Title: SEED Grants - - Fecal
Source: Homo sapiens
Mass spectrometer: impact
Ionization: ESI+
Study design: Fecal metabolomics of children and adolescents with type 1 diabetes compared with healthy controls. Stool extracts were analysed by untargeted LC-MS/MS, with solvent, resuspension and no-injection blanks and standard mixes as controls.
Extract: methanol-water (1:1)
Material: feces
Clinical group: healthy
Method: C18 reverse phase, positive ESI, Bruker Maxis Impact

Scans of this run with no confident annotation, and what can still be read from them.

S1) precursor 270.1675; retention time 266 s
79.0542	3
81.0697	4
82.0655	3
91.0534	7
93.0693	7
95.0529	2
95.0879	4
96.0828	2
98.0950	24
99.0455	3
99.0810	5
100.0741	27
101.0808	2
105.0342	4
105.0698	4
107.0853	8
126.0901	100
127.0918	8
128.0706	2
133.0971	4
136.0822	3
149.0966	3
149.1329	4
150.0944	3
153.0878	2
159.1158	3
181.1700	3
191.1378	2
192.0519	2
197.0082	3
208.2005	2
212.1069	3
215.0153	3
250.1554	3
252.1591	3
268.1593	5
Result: Ranked ion formulas (unconfirmed): C14H24NO4+, score 0.64; C12H25NNaO4+, score 0.11. Top candidate: [M+H]+ of C14H23NO4. Under C14H24NO4+: main product ions: 126.0901 C7H12NO+, 107.0853 C8H11+, 105.0342 C7H5O+, 100.0741 C5H10NO+, 99.0810 C6H11O+, 98.0950 C6H12N+, 93.0693 C7H9+, 91.0534 C7H7+.

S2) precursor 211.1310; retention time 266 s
77.0389	7	C6H5+
81.0691	3
91.0521	3
93.0692	5	C7H9+
95.0485	12	C6H7O+
95.0839	4
105.0325	100	C7H5O+
105.0697	3
106.0362	9
109.0628	3
119.0841	2
133.0999	5	C10H13+ loss of C2H6O3
135.0814	2
135.1159	5	C10H15+ loss of C2H4O3
149.0585	45	C9H9O2+ loss of C3H10O
149.0956	2
150.0608	4
209.1996	7
Result: Ion formula probably C12H19O3+. A better scan would help confirm this. Estimated probability 0.67.

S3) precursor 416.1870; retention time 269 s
95.0473	4
99.0436	10	C5H7O2+
105.0323	15	C7H5O+
107.0861	5	C8H11+
109.0653	4
109.0994	4
119.0854	5	C9H11+
121.1001	5	C9H13+
123.0419	4
123.0792	8	C8H11O+
127.1073	4
135.0781	4
137.0589	5	C8H9O2+
145.0480	7	C6H9O4+
149.0589	100	C9H9O2+
149.0947	7	C10H13O+
150.0617	14
151.0708	4
153.0894	4
163.0745	4	C10H11O2+
165.0886	5
167.1019	4
177.0893	4	C11H13O2+
183.1023	6	C10H15O3+
189.1203	4
193.0831	6
205.0838	4
209.1186	7	C12H17O3+
233.0987	5
397.2444	4
399.2186	4
413.2116	4
413.2701	4
414.2303	7
414.2803	8
414.3280	11
Result: Likely formula C19H26O9 ([M+NH4]+, ion C19H30NO9+). Likely class: Benzene and substituted derivatives. A better scan would help confirm this. Estimated probability 0.91.
Candidates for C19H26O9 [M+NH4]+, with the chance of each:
0.19 O=C(CCC(=O)OCCOCCOC(=O)c1ccccc1)OCCOCCO (in silico)
0.81 none of these

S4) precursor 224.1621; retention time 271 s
80.0479	2
91.0541	5	C7H7+
93.0682	6	C7H9+
94.0654	5	C6H8N+
105.0349	3
105.0682	4
106.0650	2
107.0842	6	C8H11+
108.0792	6	C7H10N+
115.0535	2
117.0680	9
118.0635	5	C8H8N+
119.0715	8
120.0779	6
121.0873	5
122.0948	4	C8H12N+
125.0951	3
131.0692	3
132.0790	6
134.0948	100	C9H12N+ loss of C4H10O2
135.0993	10
136.1100	2
143.1039	2
144.0812	3
145.0862	6
146.0945	10
148.1116	3
158.0938	2
173.1180	3
188.1414	7
206.1512	6
222.1786	3
Result: Ion formula probably C13H22NO2+. A better scan would help confirm this. Estimated probability 0.69.

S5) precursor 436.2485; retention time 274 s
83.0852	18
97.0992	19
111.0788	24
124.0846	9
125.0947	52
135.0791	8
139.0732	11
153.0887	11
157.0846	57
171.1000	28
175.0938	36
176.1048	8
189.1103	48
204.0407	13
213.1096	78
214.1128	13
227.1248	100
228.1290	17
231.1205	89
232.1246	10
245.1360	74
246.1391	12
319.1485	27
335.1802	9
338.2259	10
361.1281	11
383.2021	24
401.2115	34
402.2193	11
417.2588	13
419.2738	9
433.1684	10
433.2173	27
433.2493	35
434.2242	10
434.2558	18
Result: Neutral losses: H2O + NH3 to 401.2115. Fragments with one fitting formula: 83.0852 C6H11+.

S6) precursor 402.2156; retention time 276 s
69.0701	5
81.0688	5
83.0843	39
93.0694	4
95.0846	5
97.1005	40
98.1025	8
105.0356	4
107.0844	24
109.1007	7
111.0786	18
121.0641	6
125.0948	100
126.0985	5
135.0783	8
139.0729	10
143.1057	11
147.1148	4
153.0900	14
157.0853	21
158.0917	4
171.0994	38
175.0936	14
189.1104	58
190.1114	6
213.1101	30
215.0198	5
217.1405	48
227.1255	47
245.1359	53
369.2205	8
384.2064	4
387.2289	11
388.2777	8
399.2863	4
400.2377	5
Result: Ranked ion formulas (unconfirmed): C22H29FN3O3+, score 0.83. Top candidate: [M+H]+ of C22H28FN3O3. Under C22H29FN3O3+: fragment formulas: 384.2064 C22H27FN3O2+, 369.2205 C22H29N2O3+, 227.1255 C16H16F+, 217.1405 C15H18F+, 213.1101 C15H14F+, 175.0936 C12H12F+, 157.0853 C8H13O3+, 147.1148 C6H15N2O2+, 135.0783 C4H11N2O3+, 121.0641 C8H9O+, 109.1007 C8H13+, 107.0844 C8H11+, 105.0356 C4H6FO2+, 97.1005 C7H13+, 95.0846 C7H11+, 83.0843 C6H11+, 81.0688 C6H9+, 69.0701 C5H9+.

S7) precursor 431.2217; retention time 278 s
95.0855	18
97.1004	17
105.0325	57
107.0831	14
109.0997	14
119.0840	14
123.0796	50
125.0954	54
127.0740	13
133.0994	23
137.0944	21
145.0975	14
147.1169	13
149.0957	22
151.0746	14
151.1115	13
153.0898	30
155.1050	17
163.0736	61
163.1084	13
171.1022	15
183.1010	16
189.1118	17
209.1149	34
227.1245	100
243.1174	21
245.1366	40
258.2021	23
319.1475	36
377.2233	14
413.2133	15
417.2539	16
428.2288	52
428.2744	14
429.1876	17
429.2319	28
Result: Neutral losses: H2O to 413.2133. Fragments with one fitting formula: 97.1004 C7H13+.

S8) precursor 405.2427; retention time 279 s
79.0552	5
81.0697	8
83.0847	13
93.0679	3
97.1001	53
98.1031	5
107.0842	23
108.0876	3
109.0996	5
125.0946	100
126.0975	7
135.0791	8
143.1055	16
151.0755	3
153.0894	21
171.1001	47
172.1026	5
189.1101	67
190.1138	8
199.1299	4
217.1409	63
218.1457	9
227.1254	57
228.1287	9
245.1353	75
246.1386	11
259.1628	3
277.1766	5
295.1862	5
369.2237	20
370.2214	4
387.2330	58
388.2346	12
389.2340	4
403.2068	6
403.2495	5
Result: Neutral losses: H2O to 387.2330, 2 H2O to 369.2237. Fragments with one fitting formula: 97.1001 C7H13+, 83.0847 C6H11+.

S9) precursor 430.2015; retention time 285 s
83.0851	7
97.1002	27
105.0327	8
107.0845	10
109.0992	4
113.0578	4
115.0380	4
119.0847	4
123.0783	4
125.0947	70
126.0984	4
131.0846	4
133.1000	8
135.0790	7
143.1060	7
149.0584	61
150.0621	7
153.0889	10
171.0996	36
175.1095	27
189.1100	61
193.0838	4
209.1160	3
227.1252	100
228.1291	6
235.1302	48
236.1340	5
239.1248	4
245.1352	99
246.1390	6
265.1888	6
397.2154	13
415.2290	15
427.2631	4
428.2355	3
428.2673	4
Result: Neutral losses: C8H13NO5 to 227.1252. Fragments with one fitting formula: 97.1002 C7H13+, 83.0851 C6H11+.

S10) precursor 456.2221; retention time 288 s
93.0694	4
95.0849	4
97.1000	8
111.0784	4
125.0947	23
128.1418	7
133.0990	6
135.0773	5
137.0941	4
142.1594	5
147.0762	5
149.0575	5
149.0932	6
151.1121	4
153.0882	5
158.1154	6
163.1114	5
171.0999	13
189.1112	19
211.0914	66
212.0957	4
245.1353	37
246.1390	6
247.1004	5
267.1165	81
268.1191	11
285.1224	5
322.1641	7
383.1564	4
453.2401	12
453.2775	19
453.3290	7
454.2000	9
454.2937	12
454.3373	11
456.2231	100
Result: Fragments with one fitting formula: 142.1594 C9H20N+, 128.1418 C8H18N+, 97.1000 C7H13+.

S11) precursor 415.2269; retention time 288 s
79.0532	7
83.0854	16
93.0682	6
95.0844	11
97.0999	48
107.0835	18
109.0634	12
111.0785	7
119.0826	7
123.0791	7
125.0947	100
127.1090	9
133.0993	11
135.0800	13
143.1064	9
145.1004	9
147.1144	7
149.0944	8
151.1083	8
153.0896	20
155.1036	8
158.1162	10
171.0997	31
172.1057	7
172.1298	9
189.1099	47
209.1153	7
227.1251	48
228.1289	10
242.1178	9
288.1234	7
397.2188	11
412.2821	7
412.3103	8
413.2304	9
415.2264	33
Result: Neutral losses: H2O to 397.2188. Fragments with one fitting formula: 97.0999 C7H13+, 83.0854 C6H11+.

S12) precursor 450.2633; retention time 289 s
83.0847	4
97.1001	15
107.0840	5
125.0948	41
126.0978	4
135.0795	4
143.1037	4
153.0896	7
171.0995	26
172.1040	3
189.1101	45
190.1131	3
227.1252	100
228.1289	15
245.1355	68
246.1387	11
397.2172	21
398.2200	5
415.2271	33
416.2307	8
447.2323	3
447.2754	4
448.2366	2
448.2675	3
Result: Neutral losses: H2O + NH3 to 415.2271. Fragments with one fitting formula: 97.1001 C7H13+.

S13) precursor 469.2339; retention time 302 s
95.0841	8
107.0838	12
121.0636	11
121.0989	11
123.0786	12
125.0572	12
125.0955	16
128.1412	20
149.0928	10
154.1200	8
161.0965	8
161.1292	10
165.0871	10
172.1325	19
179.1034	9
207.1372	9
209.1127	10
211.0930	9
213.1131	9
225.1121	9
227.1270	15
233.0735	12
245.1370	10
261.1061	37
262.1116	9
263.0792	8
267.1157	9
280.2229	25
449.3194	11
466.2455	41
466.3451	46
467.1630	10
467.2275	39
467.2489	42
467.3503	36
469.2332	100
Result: Ion formula probably C26H38KO5+. This ion alone may not settle the call.

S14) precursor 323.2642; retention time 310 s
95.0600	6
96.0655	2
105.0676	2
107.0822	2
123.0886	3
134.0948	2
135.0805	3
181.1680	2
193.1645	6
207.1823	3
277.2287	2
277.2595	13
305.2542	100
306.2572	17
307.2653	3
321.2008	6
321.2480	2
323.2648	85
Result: Neutral losses: H2O to 305.2542, CH2O2 to 277.2595.

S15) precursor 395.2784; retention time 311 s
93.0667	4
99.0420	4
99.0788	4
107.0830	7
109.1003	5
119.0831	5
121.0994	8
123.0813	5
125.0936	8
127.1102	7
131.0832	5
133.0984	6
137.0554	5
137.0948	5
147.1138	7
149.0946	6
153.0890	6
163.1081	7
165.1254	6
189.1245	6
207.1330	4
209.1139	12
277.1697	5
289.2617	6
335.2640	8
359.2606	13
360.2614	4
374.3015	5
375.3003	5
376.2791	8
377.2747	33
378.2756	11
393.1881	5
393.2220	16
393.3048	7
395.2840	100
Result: Neutral losses: 2 H2O to 359.2606.

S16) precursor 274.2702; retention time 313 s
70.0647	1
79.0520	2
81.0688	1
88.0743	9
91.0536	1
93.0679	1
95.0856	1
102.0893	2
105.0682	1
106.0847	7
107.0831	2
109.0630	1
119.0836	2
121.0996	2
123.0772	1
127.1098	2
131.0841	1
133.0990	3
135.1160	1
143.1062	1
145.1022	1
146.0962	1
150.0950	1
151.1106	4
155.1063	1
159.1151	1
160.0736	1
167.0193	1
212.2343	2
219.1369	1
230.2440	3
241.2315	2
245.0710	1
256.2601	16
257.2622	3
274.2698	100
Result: Neutral losses: H2O to 256.2601. Fragments with one fitting formula: 106.0847 C4H12NO2+, 88.0743 C4H10NO+, 70.0647 C4H8N+.
